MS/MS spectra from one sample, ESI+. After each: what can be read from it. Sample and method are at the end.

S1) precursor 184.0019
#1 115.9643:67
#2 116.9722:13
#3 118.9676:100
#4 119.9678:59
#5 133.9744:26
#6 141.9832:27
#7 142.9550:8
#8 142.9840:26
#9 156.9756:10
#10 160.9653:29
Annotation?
Likely inorganic or metal-containing ion. Estimated probability 0.80. RT = 409 s

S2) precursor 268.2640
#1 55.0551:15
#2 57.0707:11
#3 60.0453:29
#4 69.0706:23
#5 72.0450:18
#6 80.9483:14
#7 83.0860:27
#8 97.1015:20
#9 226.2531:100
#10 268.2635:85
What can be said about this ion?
Mass differences fit C2H2O to 226.2531. Likely formula C17H33NO ([M+H]+, ion C17H34NO+). Estimated probability 0.75. RT = 241 s.
Chance of each structure for C17H33NO [M+H]+: N-[(E)-pentadec-2-enyl]acetamide, CCCCCCCCCCCCC=CCNC(C)=O 26% | something else 74%

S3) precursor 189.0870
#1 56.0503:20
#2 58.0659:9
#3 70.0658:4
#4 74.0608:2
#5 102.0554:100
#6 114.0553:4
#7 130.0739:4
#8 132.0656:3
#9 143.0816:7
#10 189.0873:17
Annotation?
Likely formula C7H12N2O4 ([M+H]+, ion C7H13N2O4+). Estimated probability 0.88. RT = 22 s.
Chance of each structure for C7H12N2O4 [M+H]+: 2-[3-(carboxymethyl)imidazolidin-1-yl]acetic acid, O=C(O)CN1CCN(CC(=O)O)C1 37% | something else 63%

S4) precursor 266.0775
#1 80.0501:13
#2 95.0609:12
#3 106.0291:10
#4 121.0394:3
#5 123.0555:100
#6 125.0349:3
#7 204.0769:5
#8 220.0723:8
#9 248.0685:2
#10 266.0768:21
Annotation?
Tentatively Isoniazid alpha-ketoglutaric acid, O=C(O)CCC(=NNC(=O)c1ccncc1)C(=O)O (C11H11N3O5, [M+H]+). Estimated probability 0.57. RT = 28 s.
Chance of each structure for C11H11N3O5 [M+H]+: Isoniazid alpha-ketoglutaric acid, O=C(O)CCC(=NNC(=O)c1ccncc1)C(=O)O 57% | O=C(CCC(=NO)C(=O)O)NC(=O)c1ccncc1 (in silico) 3% | something else 40%

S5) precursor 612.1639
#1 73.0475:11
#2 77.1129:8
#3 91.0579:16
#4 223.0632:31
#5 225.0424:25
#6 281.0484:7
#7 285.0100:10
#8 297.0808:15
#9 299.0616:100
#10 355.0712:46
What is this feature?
Likely siloxane background ion. Estimated probability 0.95. RT = 456 s

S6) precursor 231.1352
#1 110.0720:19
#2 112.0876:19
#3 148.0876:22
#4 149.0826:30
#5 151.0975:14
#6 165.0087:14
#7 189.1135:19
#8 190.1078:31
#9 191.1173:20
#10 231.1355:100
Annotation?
Composition C11H15N6+; not identified further. Another ion of the same compound would help confirm this. Estimated probability 0.91. RT = 603 s

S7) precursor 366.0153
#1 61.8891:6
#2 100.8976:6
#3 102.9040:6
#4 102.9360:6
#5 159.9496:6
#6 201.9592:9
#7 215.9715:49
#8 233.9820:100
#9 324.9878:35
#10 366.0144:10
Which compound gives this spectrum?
Likely inorganic or metal-containing ion. Estimated probability 0.80. RT = 248 s

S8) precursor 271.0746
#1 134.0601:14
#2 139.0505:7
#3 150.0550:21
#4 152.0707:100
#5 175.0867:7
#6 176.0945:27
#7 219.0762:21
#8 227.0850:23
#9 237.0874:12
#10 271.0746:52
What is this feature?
Mass differences fit H2S to 237.0874, CO2 to 227.0850. Peaks explained: 237.0874 C11H13N2O4+, 227.0850 C10H15N2O2S+, 219.0762 C11H11N2O3+, 152.0707 C8H10NO2+, 150.0550 C8H8NO2+, 134.0601 C8H8NO+. Tentatively Cc1ncc(CO)c(C2NC(C(=O)O)CS2)c1O (C11H14N2O4S, [M+H]+). Estimated probability 0.55. RT = 27 s.
Chance of each structure for C11H14N2O4S [M+H]+: Cc1ncc(CO)c(C2NC(C(=O)O)CS2)c1O 55% | Cc1ncc(CO)c(C=NC(CS)C(=O)O)c1O (in silico) 7% | something else 38%

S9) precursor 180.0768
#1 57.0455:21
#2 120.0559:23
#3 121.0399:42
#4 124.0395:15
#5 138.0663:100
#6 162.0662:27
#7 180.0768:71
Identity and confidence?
Mass differences fit H2O to 162.0662, C2H2O to 138.0663, C2H4O2 to 120.0559. Likely Acetylisoniazid, CC(=O)NNC(=O)c1ccncc1 (C8H9N3O2, [M+H]+). Class: Pyridines and derivatives. Estimated probability 0.81. RT = 21 s.
Chance of each structure for C8H9N3O2 [M+H]+: Acetylisoniazid, CC(=O)NNC(=O)c1ccncc1 81% | something else 19%

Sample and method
Organism or sample type: Homo sapiens
Instrument: Q Exactive
Extract: methanol-water (1:1)
Treatment: anti-inflammatory diet
Clinical group: rheumatoid arthritis
Method: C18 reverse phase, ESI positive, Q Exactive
Time: visit T3
Material: blood plasma
Study: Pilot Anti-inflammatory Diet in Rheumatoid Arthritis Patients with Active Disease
